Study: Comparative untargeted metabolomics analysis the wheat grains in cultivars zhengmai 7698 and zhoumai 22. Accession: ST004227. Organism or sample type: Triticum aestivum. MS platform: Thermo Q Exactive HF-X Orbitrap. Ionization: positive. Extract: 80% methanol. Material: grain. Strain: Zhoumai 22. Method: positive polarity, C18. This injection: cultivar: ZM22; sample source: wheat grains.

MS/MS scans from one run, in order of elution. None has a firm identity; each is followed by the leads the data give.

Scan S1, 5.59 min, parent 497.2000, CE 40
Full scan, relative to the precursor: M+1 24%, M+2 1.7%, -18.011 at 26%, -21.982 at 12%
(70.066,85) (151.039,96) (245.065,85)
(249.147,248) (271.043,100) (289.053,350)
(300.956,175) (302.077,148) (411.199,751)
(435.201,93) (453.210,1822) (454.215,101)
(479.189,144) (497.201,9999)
C22H34NaO11+; most likely C22H34O11 as [M+Na]+. No structure assigned. A better scan would help confirm this. Confidence 0.88.
Assigned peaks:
497.201: C22H34NaO11+ precursor
479.189: C22H32NaO10+ loss of H2O
453.210: C21H34NaO9+ loss of CO2
435.201: C21H32NaO8+ loss of CH2O3
411.199: C19H32NaO8+ loss of C3H2O3
289.053: C9H14NaO9+
271.043: C9H12NaO8+
249.147: C13H22NaO3+
245.065: C8H14NaO7+
151.039: C8H7O3+

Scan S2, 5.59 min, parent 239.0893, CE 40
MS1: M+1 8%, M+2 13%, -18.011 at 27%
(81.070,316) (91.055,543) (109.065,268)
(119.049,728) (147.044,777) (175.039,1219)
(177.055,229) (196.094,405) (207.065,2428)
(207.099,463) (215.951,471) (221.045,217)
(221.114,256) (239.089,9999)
Tentative composition C10H16NaO5+. This spectrum alone may not be enough to confirm it.

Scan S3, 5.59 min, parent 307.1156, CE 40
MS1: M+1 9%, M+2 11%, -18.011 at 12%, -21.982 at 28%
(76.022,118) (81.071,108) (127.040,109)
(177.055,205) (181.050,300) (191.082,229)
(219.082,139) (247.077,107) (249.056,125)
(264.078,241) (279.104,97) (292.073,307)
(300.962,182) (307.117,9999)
Small ions: 127.040 C6H7O3+, 81.071 C6H9+.

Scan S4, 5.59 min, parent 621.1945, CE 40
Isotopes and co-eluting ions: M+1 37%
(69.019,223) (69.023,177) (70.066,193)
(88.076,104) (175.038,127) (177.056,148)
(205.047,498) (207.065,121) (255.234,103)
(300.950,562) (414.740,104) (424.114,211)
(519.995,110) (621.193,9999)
Small ions: 88.076 C4H10NO+, 70.066 C4H8N+. Possible markers: 70.066 (proline immonium).

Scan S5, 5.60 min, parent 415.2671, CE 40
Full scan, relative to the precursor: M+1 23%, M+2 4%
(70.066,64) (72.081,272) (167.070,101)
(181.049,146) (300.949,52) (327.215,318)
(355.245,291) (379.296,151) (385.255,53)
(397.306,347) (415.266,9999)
Small ions: 72.081 C4H10N+, 70.066 C4H8N+. Possible markers: 70.066 (proline immonium).

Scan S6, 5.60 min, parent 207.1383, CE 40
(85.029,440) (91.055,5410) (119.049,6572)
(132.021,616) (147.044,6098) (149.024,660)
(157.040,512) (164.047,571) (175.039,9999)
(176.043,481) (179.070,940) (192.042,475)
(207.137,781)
Tentative composition C13H19O2+. The spectrum may be mixed.

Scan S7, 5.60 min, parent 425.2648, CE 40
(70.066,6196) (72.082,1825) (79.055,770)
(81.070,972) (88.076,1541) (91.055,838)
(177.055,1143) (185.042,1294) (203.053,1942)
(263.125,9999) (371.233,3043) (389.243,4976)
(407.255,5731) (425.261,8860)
C22H37N2O6+; most likely C22H36N2O6 as [M+H]+. No structure assigned. Confidence 0.77. The spectrum may be mixed.
Assigned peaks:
425.261: C22H37N2O6+ precursor
407.255: C22H35N2O5+ loss of H2O
389.243: C22H33N2O4+ loss of 2 H2O
371.233: C22H31N2O3+ loss of 3 H2O
263.125: C10H19N2O6+
177.055: C10H9O3+
91.055: C7H7+
88.076: C4H10NO+
81.070: C6H9+
79.055: C6H7+
72.082: C4H10N+
70.066: C4H8N+

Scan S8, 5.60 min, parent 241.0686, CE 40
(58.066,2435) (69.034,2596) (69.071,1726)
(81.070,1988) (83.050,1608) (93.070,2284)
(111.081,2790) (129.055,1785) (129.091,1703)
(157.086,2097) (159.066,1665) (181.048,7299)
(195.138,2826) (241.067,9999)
C9H14NaO6+; most likely C9H14O6 as [M+Na]+. No structure assigned. Confidence 0.82. The spectrum may be mixed.
Assigned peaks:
241.067: C9H14NaO6+ precursor
181.048: C7H10NaO4+ loss of C2H4O2
159.066: C7H11O4+ loss of C2H3NaO2
157.086: C8H13O3+ loss of CHNaO3
129.091: C7H13O2+
129.055: C6H9O3+
111.081: C7H11O+
93.070: C7H9+
83.050: C5H7O+
81.070: C6H9+
69.071: C5H9+
69.034: C4H5O+

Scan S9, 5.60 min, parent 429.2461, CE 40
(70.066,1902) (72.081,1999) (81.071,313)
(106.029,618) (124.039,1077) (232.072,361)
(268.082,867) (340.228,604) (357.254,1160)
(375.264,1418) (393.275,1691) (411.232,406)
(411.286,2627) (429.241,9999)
Small ions: 124.039 C6H6NO2+, 81.071 C6H9+, 72.081 C4H10N+, 70.066 C4H8N+. Possible markers: 70.066 (proline immonium). The spectrum may be mixed.

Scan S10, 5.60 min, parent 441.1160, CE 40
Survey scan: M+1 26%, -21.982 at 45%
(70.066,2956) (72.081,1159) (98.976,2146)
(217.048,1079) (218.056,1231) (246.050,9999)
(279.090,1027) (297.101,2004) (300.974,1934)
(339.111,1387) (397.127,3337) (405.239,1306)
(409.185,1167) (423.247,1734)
Mass differences fit CO2 to 397.127. Small ions: 72.081 C4H10N+, 70.066 C4H8N+. Possible markers: 70.066 (proline immonium).

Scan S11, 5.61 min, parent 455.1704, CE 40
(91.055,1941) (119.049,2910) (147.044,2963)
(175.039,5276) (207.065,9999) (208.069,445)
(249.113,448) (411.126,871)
Tentative composition C20H30NaO10+. The selected precursor is its M+2 isotope peak. Confidence 0.53. The spectrum may be mixed.

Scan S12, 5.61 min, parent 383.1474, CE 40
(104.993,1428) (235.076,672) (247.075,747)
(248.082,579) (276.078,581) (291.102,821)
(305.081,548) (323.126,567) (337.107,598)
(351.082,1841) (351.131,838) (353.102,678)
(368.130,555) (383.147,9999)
Mass differences fit C2H6O to 337.107, C2H4O2 to 323.126. The spectrum may be mixed.

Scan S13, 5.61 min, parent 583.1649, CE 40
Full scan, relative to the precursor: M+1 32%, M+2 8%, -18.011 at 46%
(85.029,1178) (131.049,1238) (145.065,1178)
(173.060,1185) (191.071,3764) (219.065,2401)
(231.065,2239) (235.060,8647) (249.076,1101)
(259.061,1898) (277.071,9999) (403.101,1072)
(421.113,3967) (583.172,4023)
Tentative composition C26H31O15+. Confidence 0.63.
Assigned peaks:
583.172: C26H31O15+ precursor
421.113: C20H21O10+
277.071: C14H13O6+
259.061: C14H11O5+
249.076: C13H13O5+
235.060: C12H11O5+
231.065: C13H11O4+
219.065: C12H11O4+
191.071: C11H11O3+
173.060: C11H9O2+
145.065: C10H9O+
131.049: C9H7O+
85.029: C4H5O2+

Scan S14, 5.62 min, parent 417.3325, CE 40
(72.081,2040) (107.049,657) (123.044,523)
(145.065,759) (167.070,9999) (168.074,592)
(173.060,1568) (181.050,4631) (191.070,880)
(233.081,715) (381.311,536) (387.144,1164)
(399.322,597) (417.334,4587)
Small ions: 123.044 C7H7O2+, 107.049 C7H7O+, 72.081 C4H10N+. The spectrum may be mixed.

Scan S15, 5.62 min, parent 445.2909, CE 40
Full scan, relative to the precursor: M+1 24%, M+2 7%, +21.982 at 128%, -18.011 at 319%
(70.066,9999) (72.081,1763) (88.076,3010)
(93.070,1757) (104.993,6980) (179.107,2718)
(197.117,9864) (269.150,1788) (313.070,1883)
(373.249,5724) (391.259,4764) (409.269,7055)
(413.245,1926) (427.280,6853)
Tentative composition C22H41N2O7+. This ion alone may not settle the call. Confidence 0.88.
Assigned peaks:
427.280: C22H39N2O6+ loss of H2O
409.269: C22H37N2O5+ loss of 2 H2O
391.259: C22H35N2O4+ loss of 3 H2O
373.249: C22H33N2O3+ loss of H8O4
269.150: C13H21N2O4+
197.117: C11H17O3+
179.107: C11H15O2+
93.070: C7H9+
88.076: C4H10NO+
72.081: C4H10N+
70.066: C4H8N+

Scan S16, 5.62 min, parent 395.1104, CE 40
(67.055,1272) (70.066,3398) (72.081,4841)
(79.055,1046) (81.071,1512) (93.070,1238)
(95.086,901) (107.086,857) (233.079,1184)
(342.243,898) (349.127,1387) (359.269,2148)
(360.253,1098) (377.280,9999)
Small ions: 107.086 C8H11+, 95.086 C7H11+, 93.070 C7H9+, 81.071 C6H9+, 79.055 C6H7+, 72.081 C4H10N+, 70.066 C4H8N+, 67.055 C5H7+. Possible markers: 70.066 (proline immonium). The spectrum may be mixed.

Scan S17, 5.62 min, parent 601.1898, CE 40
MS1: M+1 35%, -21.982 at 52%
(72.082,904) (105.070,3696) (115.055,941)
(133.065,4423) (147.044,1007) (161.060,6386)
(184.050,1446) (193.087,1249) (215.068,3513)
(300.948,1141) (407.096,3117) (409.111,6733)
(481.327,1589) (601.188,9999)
Small ions: 115.055 C9H7+, 105.070 C8H9+, 72.082 C4H10N+.

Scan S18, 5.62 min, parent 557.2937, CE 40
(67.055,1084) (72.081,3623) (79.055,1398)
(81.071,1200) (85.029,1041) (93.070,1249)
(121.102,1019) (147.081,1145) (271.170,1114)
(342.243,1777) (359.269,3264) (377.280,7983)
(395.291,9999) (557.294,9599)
Composition C26H46NaO11+; not identified further. A better scan would help confirm this. The spectrum may be mixed.

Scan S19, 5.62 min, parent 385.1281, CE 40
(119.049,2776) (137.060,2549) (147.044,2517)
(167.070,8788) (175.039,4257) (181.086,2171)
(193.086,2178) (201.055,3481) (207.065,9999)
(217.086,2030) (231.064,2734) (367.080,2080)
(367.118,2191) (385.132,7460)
No confident match or formula. The spectrum may be mixed.

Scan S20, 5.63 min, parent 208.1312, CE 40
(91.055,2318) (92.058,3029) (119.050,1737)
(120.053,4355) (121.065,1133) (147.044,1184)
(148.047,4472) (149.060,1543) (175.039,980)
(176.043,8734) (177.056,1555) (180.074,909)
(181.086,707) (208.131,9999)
Unassigned. The spectrum may be mixed.

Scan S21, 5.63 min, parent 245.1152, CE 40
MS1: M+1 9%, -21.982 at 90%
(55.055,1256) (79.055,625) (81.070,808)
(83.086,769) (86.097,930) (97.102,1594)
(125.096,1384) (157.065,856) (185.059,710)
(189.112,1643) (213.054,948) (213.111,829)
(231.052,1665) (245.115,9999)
Small ions: 125.096 C8H13O+, 97.102 C7H13+, 86.097 C5H12N+, 83.086 C6H11+, 81.070 C6H9+, 79.055 C6H7+, 55.055 C4H7+. Possible markers: 86.097 (leucine or isoleucine immonium).

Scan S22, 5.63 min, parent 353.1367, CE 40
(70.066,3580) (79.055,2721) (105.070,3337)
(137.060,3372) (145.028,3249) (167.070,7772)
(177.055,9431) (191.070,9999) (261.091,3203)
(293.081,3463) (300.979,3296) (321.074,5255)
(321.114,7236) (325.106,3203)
Mass differences fit C2H4 to 325.106. Small ions: 105.070 C8H9+, 79.055 C6H7+, 70.066 C4H8N+. Possible markers: 70.066 (proline immonium). The spectrum may be mixed.

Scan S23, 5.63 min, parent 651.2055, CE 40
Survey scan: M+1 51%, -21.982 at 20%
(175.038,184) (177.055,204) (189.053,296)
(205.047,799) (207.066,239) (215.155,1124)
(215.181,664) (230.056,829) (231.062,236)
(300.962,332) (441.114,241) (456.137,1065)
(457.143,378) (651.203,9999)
Tentative composition C32H36NaO13+. A better scan would help confirm this.

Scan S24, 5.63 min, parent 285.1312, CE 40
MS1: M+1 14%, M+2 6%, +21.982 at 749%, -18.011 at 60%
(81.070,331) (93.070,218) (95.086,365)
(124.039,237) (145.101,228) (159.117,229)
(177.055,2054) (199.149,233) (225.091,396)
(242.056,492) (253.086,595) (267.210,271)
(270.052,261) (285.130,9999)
Small ions: 159.117 C12H15+, 145.101 C11H13+, 95.086 C7H11+, 93.070 C7H9+, 81.070 C6H9+.

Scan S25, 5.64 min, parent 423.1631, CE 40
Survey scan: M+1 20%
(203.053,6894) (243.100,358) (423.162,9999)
C19H28NaO9+; most likely C19H28O9 as [M+Na]+. No structure assigned. Confidence 0.85.
Assigned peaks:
423.162: C19H28NaO9+ precursor
243.100: C13H16NaO3+
203.053: C6H12NaO6+

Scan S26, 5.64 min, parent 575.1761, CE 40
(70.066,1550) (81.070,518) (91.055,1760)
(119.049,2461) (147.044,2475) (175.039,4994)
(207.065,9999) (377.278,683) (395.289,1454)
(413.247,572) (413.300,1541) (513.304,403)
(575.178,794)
Small ions: 91.055 C7H7+, 81.070 C6H9+, 70.066 C4H8N+. Possible markers: 91.055 (benzyl or tropylium), 70.066 (proline immonium). The spectrum may be mixed.

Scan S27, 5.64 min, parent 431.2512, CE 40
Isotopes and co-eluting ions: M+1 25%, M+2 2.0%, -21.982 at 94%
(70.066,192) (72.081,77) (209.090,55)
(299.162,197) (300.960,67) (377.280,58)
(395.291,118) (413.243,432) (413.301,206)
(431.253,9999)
Mass differences fit H2O to 413.243. Small ions: 72.081 C4H10N+, 70.066 C4H8N+. Possible markers: 70.066 (proline immonium).

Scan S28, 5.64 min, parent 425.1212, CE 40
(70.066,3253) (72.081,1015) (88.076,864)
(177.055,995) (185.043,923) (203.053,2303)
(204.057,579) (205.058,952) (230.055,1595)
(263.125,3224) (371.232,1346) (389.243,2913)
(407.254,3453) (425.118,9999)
Small ions: 88.076 C4H10NO+, 72.081 C4H10N+, 70.066 C4H8N+. Possible markers: 70.066 (proline immonium). The spectrum may be mixed.

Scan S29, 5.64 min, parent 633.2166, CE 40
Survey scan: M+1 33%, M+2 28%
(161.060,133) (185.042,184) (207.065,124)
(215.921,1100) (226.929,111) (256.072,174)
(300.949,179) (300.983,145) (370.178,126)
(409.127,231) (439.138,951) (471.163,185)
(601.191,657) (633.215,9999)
Tentative composition C29H38NaO14+. Confidence 0.73.
Assigned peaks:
633.215: C29H38NaO14+ precursor
601.191: C28H34NaO13+ loss of CH4O
471.163: C23H28NaO9+
439.138: C22H24NaO8+
409.127: C21H22NaO7+
256.072: C13H13NaO4+•
226.929: CNaO12+
207.065: C11H11O4+
185.042: C6H10NaO5+
161.060: C10H9O2+
